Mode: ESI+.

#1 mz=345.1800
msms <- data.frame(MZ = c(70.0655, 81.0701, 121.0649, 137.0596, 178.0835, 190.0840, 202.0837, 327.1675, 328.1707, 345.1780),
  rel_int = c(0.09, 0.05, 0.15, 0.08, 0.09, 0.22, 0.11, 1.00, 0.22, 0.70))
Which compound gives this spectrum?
Low-mass fragments fit 81.0701 C6H9+, 70.0655 C4H8N+. It comes off at 2.9 min.

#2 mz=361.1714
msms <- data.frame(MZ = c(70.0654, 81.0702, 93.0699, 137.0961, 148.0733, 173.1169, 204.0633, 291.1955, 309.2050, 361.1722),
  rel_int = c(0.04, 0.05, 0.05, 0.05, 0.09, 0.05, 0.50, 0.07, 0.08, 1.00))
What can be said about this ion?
Low-mass fragments fit 93.0699 C7H9+, 81.0702 C6H9+, 70.0654 C4H8N+. It comes off at 2.9 min.

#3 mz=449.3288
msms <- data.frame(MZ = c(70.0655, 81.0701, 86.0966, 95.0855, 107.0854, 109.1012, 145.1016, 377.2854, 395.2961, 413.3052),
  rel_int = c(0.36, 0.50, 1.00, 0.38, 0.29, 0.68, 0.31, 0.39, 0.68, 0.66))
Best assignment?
Mass differences fit 3 H2O to 395.2961. Low-mass fragments fit 145.1016 C11H13+, 109.1012 C8H13+, 107.0854 C8H11+, 95.0855 C7H11+, 86.0966 C5H12N+, 81.0701 C6H9+, 70.0655 C4H8N+. It comes off at 2.9 min.

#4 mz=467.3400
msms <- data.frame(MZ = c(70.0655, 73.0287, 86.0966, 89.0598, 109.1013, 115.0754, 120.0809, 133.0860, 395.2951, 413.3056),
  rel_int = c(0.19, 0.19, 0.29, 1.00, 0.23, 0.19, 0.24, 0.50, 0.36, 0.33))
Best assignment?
Low-mass fragments fit 120.0809 C8H10N+, 109.1013 C8H13+, 89.0598 C4H9O2+, 86.0966 C5H12N+, 73.0287 C3H5O2+, 70.0655 C4H8N+. It comes off at 2.9 min.

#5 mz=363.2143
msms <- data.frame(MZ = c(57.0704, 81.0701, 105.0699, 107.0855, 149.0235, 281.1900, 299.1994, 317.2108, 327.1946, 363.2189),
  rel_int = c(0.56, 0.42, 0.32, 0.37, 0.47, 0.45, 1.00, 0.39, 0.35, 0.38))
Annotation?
Mass differences fit 2 H2O to 327.1946, CH2O2 to 317.2108, CH2O2 + H2O to 299.1994. Low-mass fragments fit 107.0855 C8H11+, 105.0699 C8H9+, 81.0701 C6H9+, 57.0704 C4H9+. It comes off at 2.9 min.

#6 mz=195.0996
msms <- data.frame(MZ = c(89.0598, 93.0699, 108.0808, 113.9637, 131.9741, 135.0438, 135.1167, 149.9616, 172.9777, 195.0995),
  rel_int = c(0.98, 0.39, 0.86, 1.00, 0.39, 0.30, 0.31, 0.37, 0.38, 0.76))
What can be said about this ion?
Tentative composition C9H16NaO3+. The call may need more than this one scan. It comes off at 2.9 min.

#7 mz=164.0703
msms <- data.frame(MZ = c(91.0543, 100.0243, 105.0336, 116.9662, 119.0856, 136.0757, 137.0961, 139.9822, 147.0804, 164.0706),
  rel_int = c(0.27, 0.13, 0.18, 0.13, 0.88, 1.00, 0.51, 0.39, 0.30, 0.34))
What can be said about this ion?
Composition C9H10NO2+; not identified further. Much of the strong signal is not assigned to this ion. It comes off at 2.9 min.

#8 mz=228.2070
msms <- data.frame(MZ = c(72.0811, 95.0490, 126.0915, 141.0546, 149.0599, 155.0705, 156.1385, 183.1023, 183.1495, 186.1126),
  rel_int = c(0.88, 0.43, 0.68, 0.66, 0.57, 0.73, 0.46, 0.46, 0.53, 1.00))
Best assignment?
Tentative composition C12H26N3O+. This scan alone may not settle the call. It comes off at 2.9 min.
Annotated peaks: 72.0811: C4H10N+; 95.0490: C6H7O+; 126.0915: C7H12NO+; 156.1385: C9H18NO+; 183.1495: C10H19N2O+

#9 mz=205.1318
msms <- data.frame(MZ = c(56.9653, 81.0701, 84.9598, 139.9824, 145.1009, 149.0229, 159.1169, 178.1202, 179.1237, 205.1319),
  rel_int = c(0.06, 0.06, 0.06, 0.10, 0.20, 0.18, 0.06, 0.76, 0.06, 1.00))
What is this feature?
Tentative composition C10H18N2NaO+. It comes off at 2.9 min.
Annotated peaks: 81.0701: C6H9+; 178.1202: C9H17NNaO+; 205.1319: C10H18N2NaO+ precursor

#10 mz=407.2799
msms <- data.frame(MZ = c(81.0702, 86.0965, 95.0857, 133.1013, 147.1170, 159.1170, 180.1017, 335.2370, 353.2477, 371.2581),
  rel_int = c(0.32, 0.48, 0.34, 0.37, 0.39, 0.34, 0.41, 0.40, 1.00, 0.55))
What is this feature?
Mass differences fit 2 H2O to 371.2581, 3 H2O to 353.2477. Low-mass fragments fit 159.1170 C12H15+, 147.1170 C11H15+, 133.1013 C10H13+, 95.0857 C7H11+, 86.0965 C5H12N+, 81.0702 C6H9+. It comes off at 2.9 min.

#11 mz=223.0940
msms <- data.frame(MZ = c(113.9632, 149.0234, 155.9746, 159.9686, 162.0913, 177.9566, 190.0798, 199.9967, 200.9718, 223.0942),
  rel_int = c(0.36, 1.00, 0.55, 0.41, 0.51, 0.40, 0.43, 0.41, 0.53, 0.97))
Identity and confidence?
Composition C10H16NaO4+; not identified further. Another ion of the same compound would help confirm this. Much of the strong signal is not assigned to this ion. It comes off at 2.9 min.

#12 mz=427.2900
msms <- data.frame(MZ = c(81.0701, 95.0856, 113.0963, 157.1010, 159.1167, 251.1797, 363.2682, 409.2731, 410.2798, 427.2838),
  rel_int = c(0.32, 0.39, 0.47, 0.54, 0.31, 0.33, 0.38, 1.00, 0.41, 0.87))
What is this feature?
Low-mass fragments fit 159.1167 C12H15+, 157.1010 C12H13+, 95.0856 C7H11+, 81.0701 C6H9+. It comes off at 2.9 min.

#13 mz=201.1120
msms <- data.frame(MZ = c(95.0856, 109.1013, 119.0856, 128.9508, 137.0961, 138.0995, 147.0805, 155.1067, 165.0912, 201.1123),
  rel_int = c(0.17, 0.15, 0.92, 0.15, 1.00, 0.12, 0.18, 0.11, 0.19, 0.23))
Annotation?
Likely formula C10H16O4 ([M+H]+, ion C10H17O4+). It comes off at 2.9 min.
Annotated peaks: 95.0856: C7H11+; 109.1013: C8H13+; 119.0856: C9H11+; 137.0961: C9H13O+; 147.0805: C10H11O+; 155.1067: C9H15O2+; 165.0912: C10H13O2+; 201.1123: C10H17O4+ precursor

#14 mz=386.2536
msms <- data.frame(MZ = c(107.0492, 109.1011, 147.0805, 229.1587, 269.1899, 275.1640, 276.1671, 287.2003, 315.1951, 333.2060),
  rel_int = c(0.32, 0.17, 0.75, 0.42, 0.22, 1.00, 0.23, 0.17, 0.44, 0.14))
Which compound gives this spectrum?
Likely formula C20H32O6 ([M+NH4]+, ion C20H36NO6+). This scan alone may not settle the call. It comes off at 2.9 min.
Annotated peaks: 107.0492: C7H7O+; 109.1011: C8H13+; 147.0805: C10H11O+; 269.1899: C19H25O+; 275.1640: C17H23O3+; 287.2003: C19H27O2+; 315.1951: C20H27O3+; 333.2060: C20H29O4+

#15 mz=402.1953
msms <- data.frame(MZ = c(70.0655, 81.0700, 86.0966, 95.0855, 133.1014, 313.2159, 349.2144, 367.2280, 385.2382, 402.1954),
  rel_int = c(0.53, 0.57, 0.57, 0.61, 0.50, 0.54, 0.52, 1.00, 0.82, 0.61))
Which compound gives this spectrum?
Low-mass fragments fit 133.1014 C10H13+, 95.0855 C7H11+, 86.0966 C5H12N+, 81.0700 C6H9+, 70.0655 C4H8N+. It comes off at 2.9 min.

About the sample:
Organism: Rattus norvegicus
Acquired on: Q Exactive
Study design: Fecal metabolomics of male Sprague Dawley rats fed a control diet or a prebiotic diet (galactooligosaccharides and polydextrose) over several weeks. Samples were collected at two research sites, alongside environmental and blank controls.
Material: feces
Project: ONR RatStudy
